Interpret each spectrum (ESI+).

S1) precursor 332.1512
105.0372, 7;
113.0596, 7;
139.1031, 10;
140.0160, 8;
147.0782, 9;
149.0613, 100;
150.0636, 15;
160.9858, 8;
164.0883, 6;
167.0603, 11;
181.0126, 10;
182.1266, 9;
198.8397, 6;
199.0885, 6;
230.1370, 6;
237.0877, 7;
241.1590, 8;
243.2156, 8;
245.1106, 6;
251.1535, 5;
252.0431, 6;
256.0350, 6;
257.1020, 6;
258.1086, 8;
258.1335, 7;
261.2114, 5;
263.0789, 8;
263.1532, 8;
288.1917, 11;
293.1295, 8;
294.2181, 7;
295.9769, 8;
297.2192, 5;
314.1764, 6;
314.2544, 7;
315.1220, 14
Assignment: C18H22NO5+; most likely C18H18O5 as [M+NH4]+. No structure assigned. This scan alone may not settle the call. It comes off at 4.5 min.
Peak assignments: 315.1220 = C18H19O5+ | 241.1590 = C17H21O+ | 181.0126 = C8H5O5+ | 149.0613 = C9H9O2+ | 113.0596 = C6H9O2+
Candidates for C18H18O5 [M+NH4]+, with the chance of each: Diethylene glycol dibenzoate, O=C(OCCOCCOC(=O)c1ccccc1)c1ccccc1 (32%) | something else (68%)

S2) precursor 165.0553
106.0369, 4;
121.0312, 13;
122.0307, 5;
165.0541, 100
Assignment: Best ion formula, uncertain: C9H9O3+. This scan alone may not settle the call. It comes off at 4.6 min.

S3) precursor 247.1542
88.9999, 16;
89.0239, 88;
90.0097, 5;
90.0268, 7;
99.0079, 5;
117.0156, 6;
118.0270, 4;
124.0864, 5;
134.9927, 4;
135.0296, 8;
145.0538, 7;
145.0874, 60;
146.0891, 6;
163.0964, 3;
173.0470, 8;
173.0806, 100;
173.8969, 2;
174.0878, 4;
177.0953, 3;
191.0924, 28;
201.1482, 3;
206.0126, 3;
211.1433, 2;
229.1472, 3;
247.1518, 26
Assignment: [M+H]+ of C12H22O5, probably dibutyl (s)-malate, CCCCOC(=O)CC(O)C(=O)OCCCC. It comes off at 4.8 min.
Peak assignments: 247.1518 = C12H23O5+ (precursor) | 191.0924 = C8H15O5+ | 173.0806 = C8H13O4+ | 145.0874 = C7H13O3+ | 135.0296 = C4H7O5+ | 99.0079 = C4H3O3+ | 89.0239 = C3H5O3+
Candidates for C12H22O5 [M+H]+, with the chance of each: dibutyl (s)-malate, CCCCOC(=O)CC(O)C(=O)OCCCC (72%) | something else (28%)

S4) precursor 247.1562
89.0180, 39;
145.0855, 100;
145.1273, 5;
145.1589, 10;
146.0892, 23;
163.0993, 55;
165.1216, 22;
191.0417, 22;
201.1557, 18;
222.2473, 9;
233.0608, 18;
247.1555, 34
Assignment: Best ion formula, uncertain: C12H23O5+. This scan alone may not settle the call. It comes off at 4.7 min.

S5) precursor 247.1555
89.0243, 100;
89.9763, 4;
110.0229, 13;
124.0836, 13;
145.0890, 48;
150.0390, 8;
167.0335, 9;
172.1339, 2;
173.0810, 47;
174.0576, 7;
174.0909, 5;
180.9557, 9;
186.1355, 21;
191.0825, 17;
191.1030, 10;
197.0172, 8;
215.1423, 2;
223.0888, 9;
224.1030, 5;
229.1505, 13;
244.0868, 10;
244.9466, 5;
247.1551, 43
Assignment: C12H23O5+; most likely C12H22O5 as [M+H]+. No structure assigned. This scan alone may not settle the call. It comes off at 4.8 min.
Peak assignments: 247.1551 = C12H23O5+ (precursor) | 173.0810 = C8H13O4+ | 89.0243 = C3H5O3+
Candidates for C12H22O5 [M+H]+, with the chance of each: dibutyl (s)-malate, CCCCOC(=O)CC(O)C(=O)OCCCC (15%) | butyl 2-(2-butoxy-2-oxoethoxy)acetate, CCCCOC(=O)COCC(=O)OCCCC (5%) | something else (80%)

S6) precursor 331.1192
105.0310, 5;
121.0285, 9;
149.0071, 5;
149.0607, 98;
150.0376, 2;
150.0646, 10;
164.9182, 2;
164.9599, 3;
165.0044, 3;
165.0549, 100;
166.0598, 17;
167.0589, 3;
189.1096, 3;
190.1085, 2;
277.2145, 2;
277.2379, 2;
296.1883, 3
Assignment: C18H19O6+; most likely C18H18O6 as [M+H]+. No structure assigned. Class: Benzene and substituted derivatives. This scan alone may not settle the call. It comes off at 4.7 min.
Peak assignments: 165.0549 = C9H9O3+ | 149.0607 = C9H9O2+ | 149.0071 = C4H5O6+ | 121.0285 = C7H5O2+
Candidates for C18H18O6 [M+H]+, with the chance of each: O=C(OCCOCCOC(=O)c1ccc(O)cc1)c1ccccc1 (in silico) (7%) | O=C(OCCOCCOC(=O)c1ccccc1O)c1ccccc1 (in silico) (4%) | something else (89%)

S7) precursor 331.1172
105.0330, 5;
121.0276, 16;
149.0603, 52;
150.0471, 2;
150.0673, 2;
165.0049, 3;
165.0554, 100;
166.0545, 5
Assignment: C18H19O6+; most likely C18H18O6 as [M+H]+. No structure assigned. Class: Benzene and substituted derivatives. This scan alone may not settle the call. It comes off at 4.6 min.
Peak assignments: 165.0554 = C9H9O3+ | 149.0603 = C9H9O2+ | 121.0276 = C7H5O2+ | 105.0330 = C7H5O+
Candidates for C18H18O6 [M+H]+, with the chance of each: O=C(OCCOCCOC(=O)c1ccc(O)cc1)c1ccccc1 (in silico) (15%) | O=C(OCCOCCOC(=O)c1ccccc1O)c1ccccc1 (in silico) (6%) | something else (79%)

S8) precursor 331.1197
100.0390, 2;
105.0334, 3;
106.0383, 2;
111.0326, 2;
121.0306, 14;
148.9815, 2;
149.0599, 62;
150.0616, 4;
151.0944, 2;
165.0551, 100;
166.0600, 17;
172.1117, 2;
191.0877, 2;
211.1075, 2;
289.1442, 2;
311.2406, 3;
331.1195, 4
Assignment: C18H19O6+; most likely C18H18O6 as [M+H]+. No structure assigned. Class: Benzene and substituted derivatives. This scan alone may not settle the call. It comes off at 4.6 min.
Peak assignments: 331.1195 = C18H19O6+ (precursor) | 165.0551 = C9H9O3+ | 149.0599 = C9H9O2+
Candidates for C18H18O6 [M+H]+, with the chance of each: O=C(OCCOCCOC(=O)c1ccc(O)cc1)c1ccccc1 (in silico) (7%) | O=C(OCCOCCOC(=O)c1ccccc1O)c1ccccc1 (in silico) (4%) | something else (89%)

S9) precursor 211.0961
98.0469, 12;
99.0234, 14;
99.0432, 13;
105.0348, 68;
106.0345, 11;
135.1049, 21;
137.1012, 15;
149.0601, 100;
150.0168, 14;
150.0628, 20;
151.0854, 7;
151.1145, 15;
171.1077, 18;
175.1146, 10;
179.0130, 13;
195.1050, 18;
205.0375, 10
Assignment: C11H15O4+; most likely C11H14O4 as [M+H]+. No structure assigned. It comes off at 4.6 min.
Peak assignments: 149.0601 = C9H9O2+ | 105.0348 = C7H5O+ | 99.0432 = C5H7O2+
Candidates for C11H14O4 [M+H]+, with the chance of each: 2-(2-Hydroxyethoxy)ethyl benzoate, O=C(OCCOCCO)c1ccccc1 (46%) | 2-(methoxymethoxy)ethyl benzoate, COCOCCOC(=O)c1ccccc1 (19%) | something else (35%)

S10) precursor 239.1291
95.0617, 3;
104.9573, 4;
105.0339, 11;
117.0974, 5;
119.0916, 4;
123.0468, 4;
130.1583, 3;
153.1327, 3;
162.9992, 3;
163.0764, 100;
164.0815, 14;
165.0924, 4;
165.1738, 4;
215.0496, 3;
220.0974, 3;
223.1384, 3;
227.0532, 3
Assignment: C13H19O4+; most likely C13H18O4 as [M+H]+. No structure assigned. Class: Benzene and substituted derivatives. This scan alone may not settle the call. It comes off at 4.6 min.
Peak assignments: 163.0764 = C10H11O2+ | 105.0339 = C7H5O+
Candidates for C13H18O4 [M+H]+, with the chance of each: 1-(2-hydroxypropoxy)propan-2-yl benzoate, CC(O)COCC(C)OC(=O)c1ccccc1 (17%) | 1-(1-hydroxypropan-2-yloxy)propan-2-yl benzoate, CC(CO)OCC(C)OC(=O)c1ccccc1 (8%) | 2-(2-hydroxypropoxy)propyl benzoate, CC(O)COC(C)COC(=O)c1ccccc1 (8%) | 3-(3-hydroxypropoxy)propyl benzoate, O=C(OCCCOCCCO)c1ccccc1 (5%) | 2-(1-hydroxypropan-2-yloxy)propyl benzoate, CC(CO)OC(C)COC(=O)c1ccccc1 (4%) | something else (58%)

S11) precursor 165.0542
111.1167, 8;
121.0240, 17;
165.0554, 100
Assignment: Best ion formula, uncertain: C9H9O3+. This scan alone may not settle the call. It comes off at 4.6 min.

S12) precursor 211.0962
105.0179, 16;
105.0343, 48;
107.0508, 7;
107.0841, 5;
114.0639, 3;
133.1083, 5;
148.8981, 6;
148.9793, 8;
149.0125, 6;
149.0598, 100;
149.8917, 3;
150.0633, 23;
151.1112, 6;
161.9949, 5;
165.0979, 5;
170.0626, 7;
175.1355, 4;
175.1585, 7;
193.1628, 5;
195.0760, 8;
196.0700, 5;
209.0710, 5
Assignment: [M+H]+ of C11H14O4, probably 2-(2-Hydroxyethoxy)ethyl benzoate, O=C(OCCOCCO)c1ccccc1. Class: Benzene and substituted derivatives. This scan alone may not settle the call. It comes off at 4.6 min.
Peak assignments: 149.0598 = C9H9O2+ (piece *CCOC(=O)c1ccccc1) | 107.0841 = C8H11+ | 107.0508 = C7H7O+ (piece *C(=O)c1ccccc1) | 105.0343 = C7H5O+ benzoyl | 105.0179 = C3H5O4+
Candidates for C11H14O4 [M+H]+, with the chance of each: 2-(2-Hydroxyethoxy)ethyl benzoate, O=C(OCCOCCO)c1ccccc1 (76%) | something else (24%)

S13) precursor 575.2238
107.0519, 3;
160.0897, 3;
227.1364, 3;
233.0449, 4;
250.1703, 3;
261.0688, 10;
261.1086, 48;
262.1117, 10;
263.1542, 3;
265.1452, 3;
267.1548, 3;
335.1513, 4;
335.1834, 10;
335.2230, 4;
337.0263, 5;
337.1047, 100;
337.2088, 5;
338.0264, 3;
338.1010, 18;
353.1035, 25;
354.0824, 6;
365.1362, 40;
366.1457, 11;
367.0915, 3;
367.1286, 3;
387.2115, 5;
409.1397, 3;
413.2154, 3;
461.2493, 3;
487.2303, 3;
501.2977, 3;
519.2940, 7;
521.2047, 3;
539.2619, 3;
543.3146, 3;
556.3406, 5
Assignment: C31H36NaO9+; most likely C31H36O9 as [M+Na]+. No structure assigned. It comes off at 4.7 min.
Peak assignments: 261.1086 = C13H18NaO4+

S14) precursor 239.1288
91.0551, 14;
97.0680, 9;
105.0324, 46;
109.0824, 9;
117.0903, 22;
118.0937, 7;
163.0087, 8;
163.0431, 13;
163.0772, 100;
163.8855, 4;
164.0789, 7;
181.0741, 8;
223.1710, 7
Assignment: C13H19O4+; most likely C13H18O4 as [M+H]+. No structure assigned. Class: Benzene and substituted derivatives. This scan alone may not settle the call. It comes off at 4.8 min.
Peak assignments: 163.0772 = C10H11O2+ | 117.0903 = C6H13O2+ | 105.0324 = C7H5O+ | 91.0551 = C7H7+
Candidates for C13H18O4 [M+H]+, with the chance of each: 1-(2-hydroxypropoxy)propan-2-yl benzoate, CC(O)COCC(C)OC(=O)c1ccccc1 (29%) | 1-(1-hydroxypropan-2-yloxy)propan-2-yl benzoate, CC(CO)OCC(C)OC(=O)c1ccccc1 (6%) | something else (65%)

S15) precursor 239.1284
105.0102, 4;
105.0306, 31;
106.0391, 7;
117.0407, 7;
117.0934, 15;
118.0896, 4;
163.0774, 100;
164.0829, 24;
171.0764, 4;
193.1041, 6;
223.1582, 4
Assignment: The ion is C13H19O4+. This scan alone may not settle the call. Some main peaks are unassigned, so the spectrum may be mixed. It comes off at 4.6 min.

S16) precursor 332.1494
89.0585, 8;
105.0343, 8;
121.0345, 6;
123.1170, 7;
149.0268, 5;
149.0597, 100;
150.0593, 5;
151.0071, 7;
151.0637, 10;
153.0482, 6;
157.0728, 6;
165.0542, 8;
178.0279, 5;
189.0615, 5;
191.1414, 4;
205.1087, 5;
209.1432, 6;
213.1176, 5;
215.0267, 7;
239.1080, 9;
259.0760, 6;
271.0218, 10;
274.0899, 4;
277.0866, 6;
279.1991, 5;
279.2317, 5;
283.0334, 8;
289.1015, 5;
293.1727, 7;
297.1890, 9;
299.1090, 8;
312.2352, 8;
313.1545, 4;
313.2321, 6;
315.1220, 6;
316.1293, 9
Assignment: Best ion formula, uncertain: C18H22NO5+. It comes off at 4.6 min.
Peak assignments: 315.1220 = C18H19O5+ | 239.1080 = C16H15O2+ | 205.1087 = C9H17O5+ | 191.1414 = C13H19O+ | 165.0542 = C9H9O3+ | 149.0597 = C9H9O2+ | 123.1170 = C9H15+ | 105.0343 = C7H5O+

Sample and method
Source given for the study: environmental samples
MS platform: maXis
This injection: setting: semi-arid steppe facility; material: soil swab near human cadaver; method: reverse phase C18, positive ESI, maXis II; treatment: cadaver decomposition
Study: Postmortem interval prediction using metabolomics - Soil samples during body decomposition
